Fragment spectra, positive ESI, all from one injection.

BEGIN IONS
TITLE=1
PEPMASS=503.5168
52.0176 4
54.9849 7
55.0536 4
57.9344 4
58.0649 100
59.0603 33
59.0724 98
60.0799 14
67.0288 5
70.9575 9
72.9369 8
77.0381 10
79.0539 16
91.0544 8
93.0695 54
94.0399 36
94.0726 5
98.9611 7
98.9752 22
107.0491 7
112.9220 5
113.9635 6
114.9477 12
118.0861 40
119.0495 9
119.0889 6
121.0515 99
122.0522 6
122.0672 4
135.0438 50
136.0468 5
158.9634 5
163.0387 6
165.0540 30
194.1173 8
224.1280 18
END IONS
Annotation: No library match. No confident formula. Small ions: 118.0861 C5H12NO2+, 93.0695 C7H9+, 58.0649 C3H8N+. Retention time: 16 s.

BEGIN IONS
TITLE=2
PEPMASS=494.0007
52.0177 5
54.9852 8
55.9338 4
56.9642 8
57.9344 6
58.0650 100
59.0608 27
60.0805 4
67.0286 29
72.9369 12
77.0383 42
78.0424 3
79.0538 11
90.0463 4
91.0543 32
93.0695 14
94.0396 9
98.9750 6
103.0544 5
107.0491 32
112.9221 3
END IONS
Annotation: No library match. No confident formula. Small ions: 107.0491 C7H7O+, 77.0383 C6H5+, 58.0650 C3H8N+. Retention time: 18 s.

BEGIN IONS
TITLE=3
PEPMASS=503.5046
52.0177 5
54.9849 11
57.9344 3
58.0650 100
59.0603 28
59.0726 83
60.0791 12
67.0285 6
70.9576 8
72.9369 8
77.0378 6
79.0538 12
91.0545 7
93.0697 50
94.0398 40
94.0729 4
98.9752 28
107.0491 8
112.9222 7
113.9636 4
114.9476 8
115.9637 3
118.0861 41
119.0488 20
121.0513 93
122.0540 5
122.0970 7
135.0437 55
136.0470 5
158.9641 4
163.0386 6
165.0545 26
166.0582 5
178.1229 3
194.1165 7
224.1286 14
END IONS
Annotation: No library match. No confident formula. Small ions: 118.0861 C5H12NO2+, 93.0697 C7H9+, 58.0650 C3H8N+. Retention time: 20 s.

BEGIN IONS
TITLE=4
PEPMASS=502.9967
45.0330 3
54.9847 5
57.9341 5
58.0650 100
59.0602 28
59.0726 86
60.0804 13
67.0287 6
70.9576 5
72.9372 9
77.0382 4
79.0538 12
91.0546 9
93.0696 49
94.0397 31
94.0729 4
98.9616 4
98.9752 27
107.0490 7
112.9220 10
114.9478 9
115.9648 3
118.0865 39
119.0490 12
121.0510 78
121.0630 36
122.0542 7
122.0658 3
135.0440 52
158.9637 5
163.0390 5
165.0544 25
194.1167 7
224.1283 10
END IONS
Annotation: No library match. No confident formula. Small ions: 118.0865 C5H12NO2+, 93.0696 C7H9+, 58.0650 C3H8N+. Retention time: 21 s.

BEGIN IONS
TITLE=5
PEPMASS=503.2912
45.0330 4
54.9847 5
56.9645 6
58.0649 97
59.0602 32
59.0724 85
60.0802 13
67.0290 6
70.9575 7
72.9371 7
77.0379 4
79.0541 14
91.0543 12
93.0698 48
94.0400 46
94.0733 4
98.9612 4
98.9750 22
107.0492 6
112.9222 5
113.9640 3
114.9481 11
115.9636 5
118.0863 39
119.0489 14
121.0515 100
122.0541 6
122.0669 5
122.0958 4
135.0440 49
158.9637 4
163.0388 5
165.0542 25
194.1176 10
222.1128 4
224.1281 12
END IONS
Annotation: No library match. No confident formula. Small ions: 94.0400 C4H4N3+, 93.0698 C7H9+, 58.0649 C3H8N+. Retention time: 24 s.

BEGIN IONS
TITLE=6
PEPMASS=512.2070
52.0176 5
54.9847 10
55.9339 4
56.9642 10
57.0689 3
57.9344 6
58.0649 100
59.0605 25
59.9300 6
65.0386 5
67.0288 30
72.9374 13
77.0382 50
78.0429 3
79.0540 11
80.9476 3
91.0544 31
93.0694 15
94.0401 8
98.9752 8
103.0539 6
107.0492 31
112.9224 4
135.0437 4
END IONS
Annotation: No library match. No confident formula. Small ions: 91.0544 C7H7+, 77.0382 C6H5+, 58.0649 C3H8N+. Often a marker: 91.0544 (benzyl or tropylium); isomers are possible. Retention time: 25 s.

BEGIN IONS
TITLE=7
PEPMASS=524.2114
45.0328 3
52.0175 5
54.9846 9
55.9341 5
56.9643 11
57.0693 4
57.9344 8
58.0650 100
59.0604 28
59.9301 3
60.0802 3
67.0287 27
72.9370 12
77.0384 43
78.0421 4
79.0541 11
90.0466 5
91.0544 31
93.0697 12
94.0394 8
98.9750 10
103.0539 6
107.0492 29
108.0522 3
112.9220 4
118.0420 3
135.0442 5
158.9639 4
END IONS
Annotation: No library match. No confident formula. Small ions: 91.0544 C7H7+, 77.0384 C6H5+, 58.0650 C3H8N+. Often a marker: 91.0544 (benzyl or tropylium); isomers are possible. Retention time: 26 s.

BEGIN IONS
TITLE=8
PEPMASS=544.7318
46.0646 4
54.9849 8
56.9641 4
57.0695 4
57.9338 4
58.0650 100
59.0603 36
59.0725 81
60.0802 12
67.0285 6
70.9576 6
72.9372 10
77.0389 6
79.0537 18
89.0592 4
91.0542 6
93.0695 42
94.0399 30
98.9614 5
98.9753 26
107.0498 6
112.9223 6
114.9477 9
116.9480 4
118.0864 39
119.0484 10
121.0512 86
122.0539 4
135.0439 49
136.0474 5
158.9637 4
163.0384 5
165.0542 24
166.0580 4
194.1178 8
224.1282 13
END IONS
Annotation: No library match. No confident formula. Small ions: 118.0864 C5H12NO2+, 93.0695 C7H9+, 58.0650 C3H8N+. Retention time: 27 s.

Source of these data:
Species named by the depositors: Water
Study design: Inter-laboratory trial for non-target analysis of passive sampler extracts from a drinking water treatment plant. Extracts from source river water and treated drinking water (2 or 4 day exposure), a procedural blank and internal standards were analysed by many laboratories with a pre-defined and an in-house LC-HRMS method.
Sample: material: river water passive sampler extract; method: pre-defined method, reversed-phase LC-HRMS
Keywords: Network
